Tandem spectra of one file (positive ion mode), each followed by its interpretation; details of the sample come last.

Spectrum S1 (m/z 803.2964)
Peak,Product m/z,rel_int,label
1,84.0446,46,C4H6NO+
2,130.0501,46,C5H8NO3+
3,144.0656,100,C6H10NO3+
4,150.0551,38,C8H8NO2+
5,168.0658,49,C8H10NO3+
6,182.0813,57,C9H12NO3+
7,195.0769,26,C9H11N2O3+
8,196.0601,29,C9H10NO4+
9,210.0759,25,C10H12NO4+
10,213.0875,21,C9H13N2O4+
11,241.0817,52,C10H13N2O5+
12,255.0974,46,C11H15N2O5+
13,259.0937,24,C11H11N6O2+
14,273.1073,22,
Result: Ion formula probably C32H47N6O18+. Confidence 0.52. Retention 2.8 min.

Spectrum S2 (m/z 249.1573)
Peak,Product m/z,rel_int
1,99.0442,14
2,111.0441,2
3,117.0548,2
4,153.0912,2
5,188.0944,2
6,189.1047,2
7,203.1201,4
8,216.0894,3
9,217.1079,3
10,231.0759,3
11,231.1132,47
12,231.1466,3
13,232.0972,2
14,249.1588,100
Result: Ion formula C12H22N2NaO2+; adduct and structure open. This ion alone may not settle the call. Retention 3.0 min.

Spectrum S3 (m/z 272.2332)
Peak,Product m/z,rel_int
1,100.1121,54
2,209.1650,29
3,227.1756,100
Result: Neutral losses: C2H7N to 227.1756. Formula candidates: C14H30N3O2+ (score 0.80, explains 100%). If right, neutral C14H29N3O2, [M+H]+. Assuming C14H30N3O2+: fragments: 227.1756 C12H23N2O2+, 209.1650 C12H21N2O+, 100.1121 C6H14N+. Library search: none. Retention 2.9 min.

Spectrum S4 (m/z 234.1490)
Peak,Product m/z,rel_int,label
1,81.0701,2,C6H9+
2,110.0603,1,C6H8NO+
3,123.0806,4,C8H11O+
4,135.0806,1,C9H11O+
5,142.0860,1,C7H12NO2+
6,152.0710,2,C8H10NO2+
7,163.1118,2,C11H15O+
8,167.1066,1,C10H15O2+
9,174.1275,2,C12H16N+
10,199.1330,5,
11,202.1226,2,C13H16NO+
12,216.1026,3,
13,216.1382,2,C14H18NO+
14,234.1490,100,C14H20NO2+ (precursor)
Result: Ion formula C14H20NO2+; adduct and structure open. Confidence 0.97. Retention 2.9 min.

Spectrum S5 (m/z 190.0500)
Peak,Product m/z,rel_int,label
1,75.0443,25,
2,98.0601,8,
3,162.0551,100,C9H8NO2+
4,190.0500,70,C10H8NO3+ (precursor)
Result: Likely Kynurenic acid, O=C(O)c1cc(=O)c2ccccc2[nH]1 (C10H7NO3, [M+H]+). Class: Quinolines and derivatives. Confidence 0.77. Retention 2.9 min.
Chance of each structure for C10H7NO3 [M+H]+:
Kynurenic acid, O=C(O)c1cc(=O)c2ccccc2[nH]1: 77%
8-hydroxy-2-quinolinecarboxylic acid, O=C(O)c1ccc2cccc(O)c2n1: 5%
none of these: 18%

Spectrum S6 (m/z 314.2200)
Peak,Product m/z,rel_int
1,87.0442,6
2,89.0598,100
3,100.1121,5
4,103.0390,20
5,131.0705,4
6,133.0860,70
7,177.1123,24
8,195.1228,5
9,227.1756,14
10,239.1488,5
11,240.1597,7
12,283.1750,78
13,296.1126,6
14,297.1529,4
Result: Small ions: 103.0390 C4H7O3+, 100.1121 C6H14N+, 89.0598 C4H9O2+, 87.0442 C4H7O2+. No formula scored well. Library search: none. Retention 2.9 min.

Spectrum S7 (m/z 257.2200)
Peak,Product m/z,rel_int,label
1,83.0493,8,C5H7O+
2,84.0445,8,C4H6NO+
3,86.0966,13,C5H12N+
4,95.0857,8,C7H11+
5,111.0441,8,C6H7O2+
6,128.1071,10,C7H14NO+
7,135.0804,8,C9H11O+
8,136.0761,14,C8H10NO+
9,137.0599,10,C8H9O2+
10,197.1294,8,
11,198.1496,7,C11H20NO2+
12,211.1452,11,
13,229.1551,8,
14,257.2227,100,C14H29N2O2+ (precursor)
Result: Ion formula probably C14H29N2O2+. Confidence 0.60. Retention 2.8 min.

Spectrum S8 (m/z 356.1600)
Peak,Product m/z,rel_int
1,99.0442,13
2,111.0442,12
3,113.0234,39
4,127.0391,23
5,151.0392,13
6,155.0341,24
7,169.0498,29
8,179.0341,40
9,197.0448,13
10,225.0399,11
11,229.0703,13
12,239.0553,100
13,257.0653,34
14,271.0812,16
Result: Small ions: 169.0498 C8H9O4+, 155.0341 C7H7O4+, 127.0391 C6H7O3+, 113.0234 C5H5O3+, 111.0442 C6H7O2+, 99.0442 C5H7O2+. No formula scored well. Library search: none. Retention 2.8 min.

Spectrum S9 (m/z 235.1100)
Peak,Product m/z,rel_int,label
1,130.0653,17,C9H8N+
2,132.0445,9,C8H6NO+
3,157.0762,11,C10H9N2+
4,158.0602,38,C10H8NO+
5,175.0869,100,C10H11N2O+
6,217.0987,11,
7,217.1344,4,
8,218.0816,7,C12H12NO3+
9,235.1081,37,C12H15N2O3+ (precursor)
Result: Likely formula C12H14N2O3 ([M+H]+, ion C12H15N2O3+). Confidence 0.87. Retention 2.8 min.

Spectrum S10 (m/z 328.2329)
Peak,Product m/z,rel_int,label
1,89.0598,84,C4H9O2+
2,133.0860,69,C6H13O3+
3,177.1124,26,C8H17O4+
4,195.1231,6,C8H19O5+
5,239.1495,5,C10H23O6+
6,283.1751,100,C12H27O7+
7,311.1216,3,
8,328.2375,3,
Result: [M+NH4]+ of C14H30O7; best candidate, uncertain: CCOCCOCCOCCOCCOCCOCCO. Class: Organooxygen compounds. Confidence 0.63. Retention 2.9 min.
Chance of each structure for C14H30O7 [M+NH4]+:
CCOCCOCCOCCOCCOCCOCCO: 63%
none of these: 37%

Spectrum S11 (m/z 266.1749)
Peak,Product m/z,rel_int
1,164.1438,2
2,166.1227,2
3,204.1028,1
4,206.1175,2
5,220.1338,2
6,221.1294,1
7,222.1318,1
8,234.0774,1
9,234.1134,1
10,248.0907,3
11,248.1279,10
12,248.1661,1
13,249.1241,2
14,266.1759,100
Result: Ion formula probably C15H24NO3+. Retention 2.6 min.

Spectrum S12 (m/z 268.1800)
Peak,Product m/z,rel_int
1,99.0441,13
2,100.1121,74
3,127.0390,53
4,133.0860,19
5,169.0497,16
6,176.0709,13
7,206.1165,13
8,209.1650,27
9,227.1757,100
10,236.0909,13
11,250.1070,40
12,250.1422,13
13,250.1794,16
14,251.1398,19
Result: Small ions: 100.1121 C6H14N+. No formula scored well. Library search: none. Retention 2.9 min.

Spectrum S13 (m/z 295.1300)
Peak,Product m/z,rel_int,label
1,86.0966,24,C5H12N+
2,120.0810,10,C8H10N+
3,124.0752,7,C7H10NO+
4,166.0864,12,C9H12NO2+
5,189.0902,6,C12H13O2+
6,231.1128,9,C13H15N2O2+
7,232.0966,8,C13H14NO3+
8,235.1109,8,
9,249.1250,18,
10,263.1027,12,C13H15N2O4+
11,277.1183,38,C14H17N2O4+
12,277.1550,16,
13,278.1015,7,C14H16NO5+
14,295.1297,100,C14H19N2O5+ (precursor)
Result: Likely formula C14H18N2O5 ([M+H]+, ion C14H19N2O5+). Confidence 0.78. Retention 2.7 min.

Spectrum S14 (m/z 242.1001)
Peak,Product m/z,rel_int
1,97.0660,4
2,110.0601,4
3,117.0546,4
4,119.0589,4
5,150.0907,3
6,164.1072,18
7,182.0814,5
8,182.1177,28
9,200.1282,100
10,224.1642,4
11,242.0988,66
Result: Ion formula probably C9H17NNaO5+. This scan alone may not settle the call. Retention 2.8 min.

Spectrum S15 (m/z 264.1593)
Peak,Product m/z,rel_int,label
1,111.0443,1,C6H7O2+
2,140.0706,2,C7H10NO2+
3,176.1068,1,C11H14NO+
4,182.0816,1,C9H12NO3+
5,190.1221,2,C12H16NO+
6,204.1021,2,C12H14NO2+
7,204.1380,2,C13H18NO+
8,218.1174,2,C13H16NO2+
9,228.1023,1,
10,232.0969,1,
11,232.1167,3,
12,246.1113,6,
13,246.1500,4,C15H20NO2+
14,264.1597,100,C15H22NO3+ (precursor)
Result: Ion formula C15H22NO3+; adduct and structure open. Confidence 0.91. Retention 2.7 min.

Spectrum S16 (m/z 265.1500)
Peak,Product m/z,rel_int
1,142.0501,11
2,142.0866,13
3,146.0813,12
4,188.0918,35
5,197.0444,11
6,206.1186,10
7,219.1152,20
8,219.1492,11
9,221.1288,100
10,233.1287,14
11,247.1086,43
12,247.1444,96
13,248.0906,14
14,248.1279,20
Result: Small ions: 146.0813 C6H12NO3+. No formula scored well. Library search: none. Retention 2.6 min.

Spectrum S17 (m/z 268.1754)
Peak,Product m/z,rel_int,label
1,89.0599,26,C4H9O2+
2,99.0443,20,C5H7O2+
3,117.0547,64,C5H9O3+
4,127.0391,18,C6H7O3+
5,145.0497,100,C6H9O4+
6,151.0970,17,C6H15O4+
7,187.0604,23,
8,223.1184,49,C9H19O6+
9,224.1644,21,
10,233.1020,39,
11,236.0902,15,
12,250.1072,37,
13,250.1272,21,
14,250.1797,29,
Result: Likely formula C11H22O6 ([M+NH4]+, ion C11H26NO6+). Confidence 0.88. Retention 2.8 min.

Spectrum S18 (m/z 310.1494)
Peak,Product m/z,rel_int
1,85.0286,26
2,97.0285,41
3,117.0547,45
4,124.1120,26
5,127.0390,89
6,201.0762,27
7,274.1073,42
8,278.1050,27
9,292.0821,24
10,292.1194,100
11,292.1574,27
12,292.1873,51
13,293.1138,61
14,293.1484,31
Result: Ion formula C12H24NO8+; adduct and structure open. This scan alone may not settle the call. Retention 2.6 min.

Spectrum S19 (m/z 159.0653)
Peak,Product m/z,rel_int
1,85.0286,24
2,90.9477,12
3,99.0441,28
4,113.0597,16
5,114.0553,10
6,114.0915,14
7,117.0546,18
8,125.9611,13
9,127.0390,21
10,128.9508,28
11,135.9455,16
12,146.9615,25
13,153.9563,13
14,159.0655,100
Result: Ion formula C7H11O4+; adduct and structure open. Possibly formed in the source. Retention 2.7 min.

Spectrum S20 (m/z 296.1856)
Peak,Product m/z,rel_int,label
1,95.0492,5,C6H7O+
2,139.0757,3,C8H11O2+
3,150.0775,1,
4,165.0912,2,C10H13O2+
5,183.1021,3,C10H15O3+
6,222.1493,2,C13H20NO2+
7,232.0962,2,
8,236.1651,2,C14H22NO2+
9,250.1428,2,
10,278.1026,4,
11,278.1394,4,
12,278.1753,3,C16H24NO3+
13,279.1330,3,
14,296.1854,100,C16H26NO4+ (precursor)
Result: Ion formula probably C16H26NO4+. Confidence 0.80. Retention 3.0 min.

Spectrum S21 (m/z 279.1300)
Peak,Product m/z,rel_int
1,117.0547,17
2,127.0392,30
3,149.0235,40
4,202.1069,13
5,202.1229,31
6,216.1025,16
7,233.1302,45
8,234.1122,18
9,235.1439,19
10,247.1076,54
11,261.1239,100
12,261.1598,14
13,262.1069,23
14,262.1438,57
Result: Small ions: 127.0392 C6H7O3+, 117.0547 C5H9O3+. No formula scored well. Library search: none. Retention 2.6 min.

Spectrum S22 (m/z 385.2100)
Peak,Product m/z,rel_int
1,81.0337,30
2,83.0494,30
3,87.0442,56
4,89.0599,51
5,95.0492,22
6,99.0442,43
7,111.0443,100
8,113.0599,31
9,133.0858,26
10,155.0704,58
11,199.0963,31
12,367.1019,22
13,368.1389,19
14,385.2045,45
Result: Small ions: 155.0704 C8H11O3+, 133.0858 C6H13O3+, 113.0599 C6H9O2+, 111.0443 C6H7O2+, 99.0442 C5H7O2+, 95.0492 C6H7O+, 89.0599 C4H9O2+, 87.0442 C4H7O2+, 83.0494 C5H7O+, 81.0337 C5H5O+. No formula scored well. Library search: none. Retention 2.6 min.

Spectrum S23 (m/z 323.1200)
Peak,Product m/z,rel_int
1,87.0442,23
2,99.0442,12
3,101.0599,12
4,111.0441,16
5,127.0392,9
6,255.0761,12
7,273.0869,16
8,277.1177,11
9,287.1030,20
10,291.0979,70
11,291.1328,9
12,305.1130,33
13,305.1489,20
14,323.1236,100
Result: Small ions: 127.0392 C6H7O3+, 111.0441 C6H7O2+, 101.0599 C5H9O2+, 99.0442 C5H7O2+, 87.0442 C4H7O2+. No formula scored well. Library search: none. Retention 2.7 min.

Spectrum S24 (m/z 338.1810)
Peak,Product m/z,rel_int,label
1,85.0285,13,C4H5O2+
2,87.0442,38,C4H7O2+
3,88.0759,6,C4H10NO+
4,98.0601,14,C5H8NO+
5,111.0440,8,C6H7O2+
6,127.0390,7,C6H7O3+
7,130.0864,100,C6H12NO2+
8,131.0701,6,C6H11O3+
9,167.0338,7,C8H7O4+
10,274.1301,13,
11,306.1545,71,C13H24NO7+
12,320.1143,10,
13,320.1522,8,
14,321.1428,8,
Result: Likely formula C14H27NO8 ([M+H]+, ion C14H28NO8+). This scan alone may not settle the call. Confidence 0.82. Retention 2.7 min.

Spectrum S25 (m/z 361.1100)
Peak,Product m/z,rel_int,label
1,105.0696,1,C8H9+
2,111.0441,1,C6H7O2+
3,129.0183,4,C5H5O4+
4,137.0597,1,C8H9O2+
5,157.0992,1,
6,185.0807,1,C9H13O4+
7,297.1467,1,
8,301.0890,11,C11H18NaO8+
9,308.1161,1,
10,329.1136,1,
11,343.1263,2,
12,343.1631,2,
13,344.0985,1,
14,361.1091,100,C13H22NaO10+ (precursor)
Result: Ion formula probably C13H22NaO10+. This scan alone may not settle the call. Confidence 0.74. Retention 2.7 min.

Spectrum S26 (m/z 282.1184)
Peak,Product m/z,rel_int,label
1,127.0390,46,C6H7O3+
2,137.0234,6,C7H5O3+
3,169.0497,24,C8H9O4+
4,197.0446,100,C9H9O5+
5,233.0657,5,C9H13O7+
Result: Likely formula C10H16O8 ([M+NH4]+, ion C10H20NO8+). Confidence 0.89. Retention 2.6 min.

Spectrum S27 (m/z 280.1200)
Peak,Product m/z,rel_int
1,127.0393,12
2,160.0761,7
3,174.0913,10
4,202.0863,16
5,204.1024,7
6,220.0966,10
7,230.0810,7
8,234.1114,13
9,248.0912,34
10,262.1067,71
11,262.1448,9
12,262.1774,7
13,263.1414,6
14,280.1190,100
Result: Small ions: 127.0393 C6H7O3+. No formula scored well. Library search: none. Retention 2.6 min.

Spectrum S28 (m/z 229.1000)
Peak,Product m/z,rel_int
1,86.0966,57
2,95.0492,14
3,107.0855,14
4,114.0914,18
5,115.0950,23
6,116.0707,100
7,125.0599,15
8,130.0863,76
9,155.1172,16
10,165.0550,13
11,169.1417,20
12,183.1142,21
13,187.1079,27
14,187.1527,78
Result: Small ions: 130.0863 C6H12NO2+, 125.0599 C7H9O2+, 116.0707 C5H10NO2+, 114.0914 C6H12NO+, 107.0855 C8H11+, 95.0492 C6H7O+, 86.0966 C5H12N+. No formula scored well. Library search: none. Retention 2.6 min.

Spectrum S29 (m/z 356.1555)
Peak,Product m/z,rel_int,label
1,99.0441,21,C5H7O2+
2,111.0441,18,C6H7O2+
3,113.0234,43,C5H5O3+
4,127.0390,28,C6H7O3+
5,151.0391,17,C8H7O3+
6,155.0340,27,C7H7O4+
7,169.0497,78,C8H9O4+
8,179.0340,46,C9H7O4+
9,197.0446,18,
10,225.0396,33,C10H9O6+
11,229.0701,18,C10H13O6+
12,239.0551,100,C11H11O6+
13,257.0655,40,C11H13O7+
14,289.0916,26,C12H17O8+
Result: Likely formula C13H22O10 ([M+NH4]+, ion C13H26NO10+). Confidence 0.89. Retention 2.6 min.

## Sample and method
Source given for the study: environmental samples
Acquired on: Q Exactive
Sample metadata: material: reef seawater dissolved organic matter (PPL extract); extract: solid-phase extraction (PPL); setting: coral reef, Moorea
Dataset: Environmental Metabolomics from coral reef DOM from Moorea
